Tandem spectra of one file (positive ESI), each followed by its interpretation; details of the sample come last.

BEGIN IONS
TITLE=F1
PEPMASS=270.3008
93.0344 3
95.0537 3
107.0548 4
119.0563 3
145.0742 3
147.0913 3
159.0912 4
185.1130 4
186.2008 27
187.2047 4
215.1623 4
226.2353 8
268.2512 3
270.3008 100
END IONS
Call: Unknown. Eluted at 11.0 min.

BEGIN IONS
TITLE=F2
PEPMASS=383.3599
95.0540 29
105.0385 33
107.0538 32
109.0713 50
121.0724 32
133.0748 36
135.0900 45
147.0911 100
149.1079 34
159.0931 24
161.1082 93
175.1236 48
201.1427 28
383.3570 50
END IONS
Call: Fragments with one fitting formula: 149.1079 C9H13N2+. Eluted at 10.5 min.

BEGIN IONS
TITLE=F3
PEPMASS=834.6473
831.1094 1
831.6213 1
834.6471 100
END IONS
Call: Tentative composition C47H89NNaO9+. Another ion of the same compound would help confirm this. Eluted at 11.2 min.

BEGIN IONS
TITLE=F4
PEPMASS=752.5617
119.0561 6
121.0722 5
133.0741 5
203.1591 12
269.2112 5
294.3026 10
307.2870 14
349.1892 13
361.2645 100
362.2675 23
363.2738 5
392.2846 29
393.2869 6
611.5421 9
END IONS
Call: A weak lead: PE O-38:5, C43H78NO7P, [M+H]+. This scan alone may not settle the call. Estimated probability 0.69. Eluted at 12.1 min.
Peaks: m/z 269.2112 C16H29O3+

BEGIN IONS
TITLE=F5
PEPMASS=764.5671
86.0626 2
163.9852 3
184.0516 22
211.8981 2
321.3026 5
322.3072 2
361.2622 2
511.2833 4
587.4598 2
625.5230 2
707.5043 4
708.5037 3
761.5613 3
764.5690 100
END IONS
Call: Likely the lipid HexCer 36:2;O3 (C42H79NO9, [M+Na]+). Another ion of the same compound would help confirm this. Estimated probability 0.89. Eluted at 9.7 min.
Peaks: m/z 184.0516 C12H8O2+•; m/z 361.2622 C22H35NO3+•; m/z 707.5043 C39H72NaO9+ loss of C3H7N; m/z 708.5037 C38H71NNaO9+ loss of C4H8; m/z 764.5690 C42H79NNaO9+ precursor

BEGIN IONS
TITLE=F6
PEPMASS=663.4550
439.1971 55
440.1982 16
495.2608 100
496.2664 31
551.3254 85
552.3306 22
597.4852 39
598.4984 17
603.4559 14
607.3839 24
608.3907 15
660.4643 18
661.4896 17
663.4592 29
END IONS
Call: Ion formula C42H64O4P+; adduct and structure open. This scan alone may not settle the call. Some main peaks are unassigned, so the spectrum may be mixed. Eluted at 11.1 min.

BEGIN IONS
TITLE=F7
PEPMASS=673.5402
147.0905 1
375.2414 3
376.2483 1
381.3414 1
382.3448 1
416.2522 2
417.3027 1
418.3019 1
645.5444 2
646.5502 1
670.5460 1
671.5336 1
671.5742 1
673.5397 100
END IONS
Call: Tentative composition C42H73O6+. This scan alone may not settle the call. Eluted at 10.5 min.

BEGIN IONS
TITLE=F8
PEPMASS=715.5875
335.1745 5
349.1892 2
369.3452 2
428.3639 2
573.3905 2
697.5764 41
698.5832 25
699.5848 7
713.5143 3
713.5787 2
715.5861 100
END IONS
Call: Tentative composition C45H79O6+. This scan alone may not settle the call. Estimated probability 0.81. Eluted at 11.4 min.
Peaks: m/z 697.5764 C45H77O5+ loss of H2O; m/z 698.5832 C45H78O5+•; m/z 715.5861 C45H79O6+ precursor

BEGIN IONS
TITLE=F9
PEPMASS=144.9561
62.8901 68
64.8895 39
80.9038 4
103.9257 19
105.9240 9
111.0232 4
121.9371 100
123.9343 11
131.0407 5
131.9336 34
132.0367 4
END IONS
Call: Reads as inorganic or metal-containing ion. Estimated probability 0.80. Eluted at 12.2 min.

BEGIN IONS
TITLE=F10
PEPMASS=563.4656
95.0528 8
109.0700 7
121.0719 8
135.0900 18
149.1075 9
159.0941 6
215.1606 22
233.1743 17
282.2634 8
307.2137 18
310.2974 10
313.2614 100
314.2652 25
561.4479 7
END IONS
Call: Candidate ion formulas, none certain: C30H63N2O7+, score 0.27. Fragments with one fitting formula: 149.1075 C9H13N2+. Eluted at 9.6 min.

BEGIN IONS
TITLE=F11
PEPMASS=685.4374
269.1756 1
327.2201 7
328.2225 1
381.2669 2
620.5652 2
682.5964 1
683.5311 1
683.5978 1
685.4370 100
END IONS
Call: Tentatively Tris(2,4-di-tert-butylphenyl)phosphate, CC(C)(C)c1ccc(OP(=O)(Oc2ccc(C(C)(C)C)cc2C(C)(C)C)Oc2ccc(C(C)(C)C)cc2C(C)(C)C)c(C(C)(C)C)c1 or a related isomer (C42H63O4P, [M+Na]+). Another ion of the same compound would help confirm this. Estimated probability 0.68. Eluted at 11.1 min.

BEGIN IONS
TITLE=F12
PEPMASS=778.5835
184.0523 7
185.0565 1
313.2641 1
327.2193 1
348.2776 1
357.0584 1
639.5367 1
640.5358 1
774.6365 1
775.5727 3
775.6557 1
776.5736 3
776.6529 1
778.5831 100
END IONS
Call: Tentative composition C43H81NNaO9+. Another ion of the same compound would help confirm this. Eluted at 9.9 min.

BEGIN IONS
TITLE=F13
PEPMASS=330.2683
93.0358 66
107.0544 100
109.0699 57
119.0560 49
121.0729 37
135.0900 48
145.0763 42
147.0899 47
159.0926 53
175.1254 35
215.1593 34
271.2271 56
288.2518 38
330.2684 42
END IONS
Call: Unknown. Eluted at 9.5 min.

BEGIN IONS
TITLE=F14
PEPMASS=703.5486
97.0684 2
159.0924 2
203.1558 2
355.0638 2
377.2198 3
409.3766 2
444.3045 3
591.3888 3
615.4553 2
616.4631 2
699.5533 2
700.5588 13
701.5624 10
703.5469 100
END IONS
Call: Unknown. Eluted at 10.8 min.

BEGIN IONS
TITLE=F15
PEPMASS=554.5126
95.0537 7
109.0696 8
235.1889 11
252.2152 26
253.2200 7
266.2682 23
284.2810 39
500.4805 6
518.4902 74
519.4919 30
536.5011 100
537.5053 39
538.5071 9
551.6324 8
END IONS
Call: Mass differences fit H2O to 536.5011, 2 H2O to 518.4902. Eluted at 10.2 min.

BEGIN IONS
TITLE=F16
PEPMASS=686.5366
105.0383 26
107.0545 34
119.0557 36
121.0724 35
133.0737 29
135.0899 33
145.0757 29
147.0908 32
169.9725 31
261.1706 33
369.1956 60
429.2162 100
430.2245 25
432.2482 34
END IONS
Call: Fragments with one fitting formula: 145.0757 C9H9N2+. Eluted at 9.4 min.

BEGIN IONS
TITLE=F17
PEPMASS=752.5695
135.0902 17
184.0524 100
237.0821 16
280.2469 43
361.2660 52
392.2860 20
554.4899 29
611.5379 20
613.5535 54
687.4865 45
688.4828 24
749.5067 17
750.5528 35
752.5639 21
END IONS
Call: Tentative composition C43H78NO9+. Another ion of the same compound would help confirm this. Eluted at 9.4 min.

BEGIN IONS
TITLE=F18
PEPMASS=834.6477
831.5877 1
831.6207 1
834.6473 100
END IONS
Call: Tentative composition C47H89NNaO9+. Another ion of the same compound would help confirm this. Eluted at 11.2 min.

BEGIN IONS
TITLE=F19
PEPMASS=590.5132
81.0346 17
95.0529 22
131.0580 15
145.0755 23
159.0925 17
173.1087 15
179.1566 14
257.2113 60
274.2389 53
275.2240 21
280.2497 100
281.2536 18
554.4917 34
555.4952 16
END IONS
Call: Mass differences fit 2 H2O to 554.4917. Fragments with one fitting formula: 145.0755 C9H9N2+. Eluted at 10.0 min.

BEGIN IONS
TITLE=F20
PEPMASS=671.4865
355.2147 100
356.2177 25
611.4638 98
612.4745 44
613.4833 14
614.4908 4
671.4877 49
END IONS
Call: Tentative composition C39H68NaO7+. Estimated probability 0.53. Eluted at 10.0 min.
Peaks: m/z 611.4638 C37H64NaO5+ loss of C2H4O2; m/z 613.4833 C39H65O5+ loss of H3NaO2; m/z 671.4877 C39H68NaO7+ precursor

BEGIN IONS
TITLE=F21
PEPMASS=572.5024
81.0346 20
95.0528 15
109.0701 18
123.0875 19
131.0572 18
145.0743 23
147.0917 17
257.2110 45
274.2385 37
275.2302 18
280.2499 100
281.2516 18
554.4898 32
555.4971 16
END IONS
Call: Mass differences fit H2O to 554.4898. Eluted at 10.0 min.

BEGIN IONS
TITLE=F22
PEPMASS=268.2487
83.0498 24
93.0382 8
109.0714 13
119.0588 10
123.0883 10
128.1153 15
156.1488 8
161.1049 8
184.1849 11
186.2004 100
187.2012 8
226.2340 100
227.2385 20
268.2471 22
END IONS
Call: Unassigned. Eluted at 12.1 min.

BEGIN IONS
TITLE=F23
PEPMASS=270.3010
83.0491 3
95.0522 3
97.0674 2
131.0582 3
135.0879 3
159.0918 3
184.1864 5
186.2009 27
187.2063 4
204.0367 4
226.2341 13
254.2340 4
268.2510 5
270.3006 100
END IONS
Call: Not annotated. Eluted at 11.9 min.

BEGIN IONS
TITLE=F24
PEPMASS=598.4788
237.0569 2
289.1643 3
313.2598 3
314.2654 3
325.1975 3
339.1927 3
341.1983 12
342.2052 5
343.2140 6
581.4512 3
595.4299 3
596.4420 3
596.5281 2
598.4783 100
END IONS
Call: Mass differences fit NH3 to 581.4512. Eluted at 9.8 min.

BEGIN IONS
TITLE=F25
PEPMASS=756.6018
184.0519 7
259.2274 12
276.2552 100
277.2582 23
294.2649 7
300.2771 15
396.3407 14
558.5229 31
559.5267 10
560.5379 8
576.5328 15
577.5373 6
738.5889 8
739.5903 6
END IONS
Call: Tentative composition C43H82NO9+. This scan alone may not settle the call. Eluted at 9.9 min.

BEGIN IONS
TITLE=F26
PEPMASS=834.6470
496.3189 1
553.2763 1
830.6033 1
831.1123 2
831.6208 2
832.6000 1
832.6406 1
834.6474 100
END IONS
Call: Tentative composition C47H89NNaO9+. Another ion of the same compound would help confirm this. Eluted at 11.2 min.

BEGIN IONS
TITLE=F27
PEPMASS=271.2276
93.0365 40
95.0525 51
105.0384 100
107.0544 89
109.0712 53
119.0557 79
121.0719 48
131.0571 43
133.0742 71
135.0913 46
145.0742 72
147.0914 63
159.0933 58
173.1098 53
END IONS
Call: Unknown. Eluted at 9.4 min.

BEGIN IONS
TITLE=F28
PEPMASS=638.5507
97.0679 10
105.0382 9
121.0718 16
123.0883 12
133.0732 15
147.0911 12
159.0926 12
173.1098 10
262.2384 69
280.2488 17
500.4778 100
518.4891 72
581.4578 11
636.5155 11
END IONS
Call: Not annotated. Eluted at 9.6 min.

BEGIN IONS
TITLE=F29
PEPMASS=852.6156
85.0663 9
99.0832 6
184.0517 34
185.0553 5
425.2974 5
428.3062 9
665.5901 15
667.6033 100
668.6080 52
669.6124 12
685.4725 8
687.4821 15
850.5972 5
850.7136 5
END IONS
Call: Tentative composition C48H87NO9P+. Estimated probability 0.52. Eluted at 9.3 min.
Peaks: m/z 667.6033 C45H79O3+; m/z 668.6080 C41H83NO3P+

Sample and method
Organism: Sarcophyton trocheliophorum
Mass spectrometer: maXis
Setting: West Channel
Latitude and longitude as deposited: 7.54 N, 134.47 E
Method: C18 reverse phase, ESI positive, maXis
Extract: dichloromethane-methanol (1:1)
Material: soft coral crude extract
Dataset: Sarcophyton coral samples from Palau
